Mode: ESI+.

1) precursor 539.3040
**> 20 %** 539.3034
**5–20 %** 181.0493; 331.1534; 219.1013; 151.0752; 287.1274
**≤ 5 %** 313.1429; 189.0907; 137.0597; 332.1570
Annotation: Ion formula probably C23H48NaO12+. Another ion of the same compound would help confirm this. Retention time: 2.5 min.
Fragment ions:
  m/z 539.3034 C23H48NaO12+ precursor
  m/z 287.1274 C17H19O4+
  m/z 219.1013 C13H15O3+
  m/z 189.0907 C12H13O2+
  m/z 181.0493 C9H9O4+
  m/z 151.0752 C9H11O2+
  m/z 137.0597 C8H9O2+

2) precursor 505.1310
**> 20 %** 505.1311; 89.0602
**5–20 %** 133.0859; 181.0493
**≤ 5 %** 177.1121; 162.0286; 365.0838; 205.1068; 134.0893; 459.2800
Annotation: [M+Na]+ of C22H26O12; a weak lead is COc1cc(OC2OC(COC(=O)c3cc(OC)c(O)c(OC)c3)C(O)C(O)C2O)ccc1O or something close to it. Class: Tannins. Retention time: 2.5 min.
Structure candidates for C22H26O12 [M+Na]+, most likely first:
  4-Hydroxy-2-methoxyphenol 1-O-(6-O-syringoyl)glucoside, COc1cc(O)ccc1OC1OC(COC(=O)c2cc(OC)c(O)c(OC)c2)C(O)C(O)C1O: 0.10
  COc1cc(OC2OC(COC(=O)c3cc(OC)c(O)c(OC)c3)C(O)C(O)C2O)ccc1O: 0.07
  not listed: 0.83
Fragment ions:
  m/z 505.1311 C22H26NaO12+ precursor
  m/z 365.0838 C15H18NaO9+ loss of C7H8O3
  m/z 205.1068 C9H17O5+
  m/z 181.0493 C9H9O4+
  m/z 162.0286 C7H7NaO3+•
  m/z 89.0602 C4H9O2+

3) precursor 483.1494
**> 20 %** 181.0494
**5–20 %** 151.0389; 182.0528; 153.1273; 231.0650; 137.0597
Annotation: [M+H]+ of C22H26O12; a weak lead is 4-Hydroxy-2-methoxyphenol 1-O-(6-O-syringoyl)glucoside, COc1cc(O)ccc1OC1OC(COC(=O)c2cc(OC)c(O)c(OC)c2)C(O)C(O)C1O or something close to it. Class: Tannins. Retention time: 2.6 min.
Structure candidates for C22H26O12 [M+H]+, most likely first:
  COc1cc(OC2OC(COC(=O)c3cc(OC)c(O)c(OC)c3)C(O)C(O)C2O)ccc1O: 0.13
  4-Hydroxy-2-methoxyphenol 1-O-(6-O-syringoyl)glucoside, COc1cc(O)ccc1OC1OC(COC(=O)c2cc(OC)c(O)c(OC)c2)C(O)C(O)C1O: 0.07
  not listed: 0.80
Fragment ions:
  m/z 231.0650 C13H11O4+
  m/z 181.0494 C9H9O4+
  m/z 153.1273 C10H17O+
  m/z 151.0389 C8H7O3+
  m/z 137.0597 C8H9O2+

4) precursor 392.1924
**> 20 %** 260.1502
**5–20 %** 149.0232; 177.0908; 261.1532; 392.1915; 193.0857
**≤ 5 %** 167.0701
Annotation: Likely magnesium adduct ion: MgC16H33N2O5Cl+. Retention time: 2.6 min.

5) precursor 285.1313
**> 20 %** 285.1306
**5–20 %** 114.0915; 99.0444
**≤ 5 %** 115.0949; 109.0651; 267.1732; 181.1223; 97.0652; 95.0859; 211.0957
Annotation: Small ions: 114.0915 C6H12NO+, 109.0651 C7H9O+, 99.0444 C5H7O2+, 97.0652 C6H9O+, 95.0859 C7H11+. Retention time: 2.6 min.

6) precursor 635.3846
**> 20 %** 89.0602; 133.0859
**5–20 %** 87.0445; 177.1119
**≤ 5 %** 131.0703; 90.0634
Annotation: Likely HO-PEG14-OH, OCCOCCOCCOCCOCCOCCOCCOCCOCCOCCOCCOCCOCCOCCO (C28H58O15, [M+H]+). Class: Organooxygen compounds. Retention time: 2.6 min.
Structure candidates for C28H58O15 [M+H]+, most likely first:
  HO-PEG14-OH, OCCOCCOCCOCCOCCOCCOCCOCCOCCOCCOCCOCCOCCOCCO: 0.83
  not listed: 0.17
Fragment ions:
  m/z 131.0703 C6H11O3+
  m/z 89.0602 C4H9O2+ (piece *CCOCCO)
  m/z 87.0445 C4H7O2+

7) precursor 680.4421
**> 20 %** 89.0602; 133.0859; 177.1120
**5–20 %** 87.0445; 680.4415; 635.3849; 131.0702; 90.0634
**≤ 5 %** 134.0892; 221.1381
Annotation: Likely formula C30H62O15 ([M+NH4]+, ion C30H66NO15+). Class: Organooxygen compounds. Retention time: 2.6 min.
Structure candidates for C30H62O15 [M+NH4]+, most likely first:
  CCOCCOCCOCCOCCOCCOCCOCCOCCOCCOCCOCCOCCOCCOCCO: 0.43
  OCCOCCOCCOCCOCCOCCOCCCCOCCOCCOCCOCCOCCOCCOCCO: 0.17
  not listed: 0.40
Fragment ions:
  m/z 680.4415 C30H66NO15+ precursor
  m/z 635.3849 C28H59O15+ loss of C2H7N
  m/z 221.1381 C10H21O5+
  m/z 131.0702 C6H11O3+
  m/z 89.0602 C4H9O2+
  m/z 87.0445 C4H7O2+

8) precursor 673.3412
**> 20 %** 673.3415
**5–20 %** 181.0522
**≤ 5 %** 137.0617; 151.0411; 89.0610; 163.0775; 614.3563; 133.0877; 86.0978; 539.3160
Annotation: Ion formula probably C28H58KO15+. Another ion of the same compound would help confirm this. Retention time: 2.6 min.

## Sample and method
Source given for the study: environmental samples
Instrument: Q Exactive
Preparation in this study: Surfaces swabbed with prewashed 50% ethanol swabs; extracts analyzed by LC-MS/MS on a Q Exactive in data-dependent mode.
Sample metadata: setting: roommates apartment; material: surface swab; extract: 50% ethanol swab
Project: MS Human Habitat Group 4
Repository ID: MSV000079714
